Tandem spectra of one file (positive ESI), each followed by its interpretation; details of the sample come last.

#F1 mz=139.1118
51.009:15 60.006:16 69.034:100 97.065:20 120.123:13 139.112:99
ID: [M+H]+ of C9H14O; a weak lead is Isophorone, CC1=CC(=O)CC(C)(C)C1 or something close to it. Retention time: 14.6 min. Energy setting: 35.
Ranked candidates for C9H14O [M+H]+: 0.49 Isophorone, CC1=CC(=O)CC(C)(C)C1 | 0.04 5,5,6-trimethylcyclohex-2-en-1-one, CC1C(=O)C=CCC1(C)C | 0.04 Nona-2,5-dien-4-one, CC=CC(=O)C=CCCC | 0.43 other

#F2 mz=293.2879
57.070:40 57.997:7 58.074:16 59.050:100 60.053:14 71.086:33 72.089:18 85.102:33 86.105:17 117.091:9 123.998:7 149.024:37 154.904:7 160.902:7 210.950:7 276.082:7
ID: Likely formula C16H34O3 ([M+NH4]+, ion C16H38NO3+). The selected precursor is its M+1 isotope peak. Retention time: 14.6 min. Energy setting: 35.

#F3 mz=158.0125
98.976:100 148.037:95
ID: Reads as inorganic or metal-containing ion. This scan alone may not settle the call. Retention time: 14.6 min. Energy setting: 35.

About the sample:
Organism or sample type: Vibrio cholerae
Mass spectrometer: Thermo Fusion Orbitrap
Method: hilic pos
Material: bacterial cells
Strain: N16961 background
Sample: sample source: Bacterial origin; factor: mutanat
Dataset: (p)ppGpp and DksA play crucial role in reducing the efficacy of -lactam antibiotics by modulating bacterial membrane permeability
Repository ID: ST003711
